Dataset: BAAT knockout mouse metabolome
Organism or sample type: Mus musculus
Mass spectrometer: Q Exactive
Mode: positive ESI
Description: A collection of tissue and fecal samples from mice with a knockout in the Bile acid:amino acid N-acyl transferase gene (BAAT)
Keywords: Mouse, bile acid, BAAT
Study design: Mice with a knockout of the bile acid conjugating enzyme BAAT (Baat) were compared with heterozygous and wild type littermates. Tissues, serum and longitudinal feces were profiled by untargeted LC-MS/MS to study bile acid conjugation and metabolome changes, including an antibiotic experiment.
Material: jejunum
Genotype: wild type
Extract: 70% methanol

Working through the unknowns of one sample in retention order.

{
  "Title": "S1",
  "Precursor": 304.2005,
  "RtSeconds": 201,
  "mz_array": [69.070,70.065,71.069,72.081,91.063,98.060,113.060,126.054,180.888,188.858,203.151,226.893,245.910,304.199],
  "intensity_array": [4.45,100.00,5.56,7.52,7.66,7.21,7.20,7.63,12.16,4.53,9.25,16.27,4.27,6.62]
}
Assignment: Low-mass fragments fit 126.054 C6H8NO2+, 113.060 C6H9O2+, 98.060 C5H8NO+, 72.081 C4H10N+, 70.065 C4H8N+. Commonly read as 70.065 (proline immonium), though other structures fit.

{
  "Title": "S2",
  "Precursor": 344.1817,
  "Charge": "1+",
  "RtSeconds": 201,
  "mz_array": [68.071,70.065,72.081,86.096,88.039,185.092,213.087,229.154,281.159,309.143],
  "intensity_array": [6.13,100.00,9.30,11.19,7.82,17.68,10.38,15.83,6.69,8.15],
  "ann": ["","C4H8N+","C4H10N+","C5H12N+","C3H6NO2+","C8H13N2O3+","C9H13N2O4+","C11H21N2O3+","",""]
}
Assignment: Tentatively Asp-Pro-Ile, CCC(C)C(NC(=O)C1CCCN1C(=O)C(N)CC(=O)O)C(=O)O or a related isomer (C15H25N3O6, [M+H]+). (p = 0.52).
Possible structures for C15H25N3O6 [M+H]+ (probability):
Asp-Pro-Ile, CCC(C)C(NC(=O)C1CCCN1C(=O)C(N)CC(=O)O)C(=O)O: 0.24
Asp-Pro-Leu, CC(C)CC(NC(=O)C1CCCN1C(=O)C(N)CC(=O)O)C(=O)O: 0.16
other: 0.60

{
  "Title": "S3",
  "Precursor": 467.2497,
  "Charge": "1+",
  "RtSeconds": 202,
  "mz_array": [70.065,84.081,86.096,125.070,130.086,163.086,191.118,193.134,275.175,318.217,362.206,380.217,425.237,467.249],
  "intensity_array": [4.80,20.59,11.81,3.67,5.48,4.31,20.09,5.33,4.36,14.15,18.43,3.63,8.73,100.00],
  "ann": ["C4H8N+","C5H10N+","C5H12N+","C6H9N2O+","C6H12NO2+","C9H11N2O+","C11H15N2O+","","C16H23N2O2+","C18H28N3O2+","","C19H30N3O5+","C20H33N4O6+","C22H35N4O7+ precursor"]
}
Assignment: Tentative composition C22H35N4O7+. (p = 0.66).
Possible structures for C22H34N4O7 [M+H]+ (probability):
CC(=O)NC(CCCCN=c1ccn(CCCCC(NC(C)=O)C(=O)O)c(C)c1O)C(=O)O: 0.11
other: 0.89

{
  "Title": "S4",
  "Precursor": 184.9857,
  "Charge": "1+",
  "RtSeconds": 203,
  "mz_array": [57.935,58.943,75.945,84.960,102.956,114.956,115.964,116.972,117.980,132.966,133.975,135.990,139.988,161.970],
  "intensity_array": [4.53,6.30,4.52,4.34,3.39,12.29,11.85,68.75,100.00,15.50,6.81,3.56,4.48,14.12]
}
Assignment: Likely inorganic or metal-containing ion. (p = 0.80)

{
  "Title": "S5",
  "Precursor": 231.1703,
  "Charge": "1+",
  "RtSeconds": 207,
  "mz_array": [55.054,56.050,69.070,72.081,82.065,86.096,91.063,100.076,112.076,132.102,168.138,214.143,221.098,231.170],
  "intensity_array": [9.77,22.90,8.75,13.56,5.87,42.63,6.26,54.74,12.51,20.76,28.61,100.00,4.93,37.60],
  "ann": ["C4H7+","C3H6N+","C5H9+","C4H10N+","C5H8N+","C5H12N+","","C5H10NO+","C6H10NO+","C6H14NO2+","C10H18NO+","C11H20NO3+","","C11H23N2O3+ precursor"]
}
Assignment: Tentatively 2-(5-aminopentanoylamino)-4-methylpentanoic acid, CC(C)CC(NC(=O)CCCCN)C(=O)O or a related isomer (C11H22N2O3, [M+H]+). (p = 0.56).
Possible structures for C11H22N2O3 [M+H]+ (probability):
2-(5-aminopentanoylamino)-4-methylpentanoic acid, CC(C)CC(NC(=O)CCCCN)C(=O)O: 0.56
other: 0.44

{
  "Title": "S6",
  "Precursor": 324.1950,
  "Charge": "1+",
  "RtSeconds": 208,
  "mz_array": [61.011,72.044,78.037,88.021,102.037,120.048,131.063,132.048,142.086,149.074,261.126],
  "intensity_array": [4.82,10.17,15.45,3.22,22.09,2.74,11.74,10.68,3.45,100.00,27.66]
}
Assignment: Tentative formulas, best first: C13H30N3O4S+ (score 0.62, explains 100%). The first would be C13H29N3O4S as [M+H]+. If C13H30N3O4S+: main product ions: 261.126 C11H21N2O3S+, 149.074 C5H13N2OS+, 132.048 C5H10NOS+, 131.063 C5H11N2S+, 102.037 C4H8NS+, 78.037 C2H8NS+, 72.044 C3H6NO+, 61.011 C2H5S+.

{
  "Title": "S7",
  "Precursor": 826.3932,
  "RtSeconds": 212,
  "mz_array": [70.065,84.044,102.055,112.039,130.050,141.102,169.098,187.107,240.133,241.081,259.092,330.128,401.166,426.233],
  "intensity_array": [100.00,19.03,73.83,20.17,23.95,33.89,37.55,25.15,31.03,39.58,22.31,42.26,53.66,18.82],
  "ann": ["C4H8N+","C4H6NO+","C4H8NO2+","C5H6NO2+","C5H8NO3+","C7H13N2O+","C8H13N2O2+","C8H15N2O3+","C11H18N3O3+","C8H11N5O4+•","C10H15N2O6+","","",""]
}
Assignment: C35H56N9O14+; most likely C35H55N9O14 as [M+H]+. No structure assigned. (p = 0.84).
Possible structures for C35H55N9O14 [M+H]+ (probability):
CC(=O)NC(CO)C(=O)NC(CCC(=O)O)C(=O)NC(C)C(=O)NC(C)C(=O)N1CCCC1C(=O)NC(C)C(=O)NC(C)C(=O)N1CCCC1C(=O)NC(C)C(=O)O (in silico): 0.21
other: 0.79

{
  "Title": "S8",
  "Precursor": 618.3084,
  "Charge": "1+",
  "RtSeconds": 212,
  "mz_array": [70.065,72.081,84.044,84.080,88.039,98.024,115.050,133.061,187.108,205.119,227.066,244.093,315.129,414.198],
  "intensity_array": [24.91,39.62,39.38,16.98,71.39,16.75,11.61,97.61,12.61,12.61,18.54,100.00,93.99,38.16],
  "ann": ["C4H8N+","C4H10N+","C4H6NO+","C5H10N+","C3H6NO2+","C4H4NO2+","C4H7N2O2+","C4H9N2O3+","C8H15N2O3+","C9H13N6+","C9H11N2O5+","C9H14N3O5+","C12H19N4O6+","C17H28N5O7+"]
}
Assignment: C25H44N7O11+; most likely C25H43N7O11 as [M+H]+. No structure assigned. Likely class: Carboxylic acids and derivatives. (p = 0.89).
Possible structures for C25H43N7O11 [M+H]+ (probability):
CC(NC(=O)C(CCC(N)=O)NC(=O)C(N)CC(=O)O)C(=O)NC(C(=O)NC(CO)C(=O)NC(C(=O)O)C(C)C)C(C)C (in silico): 0.15
other: 0.85
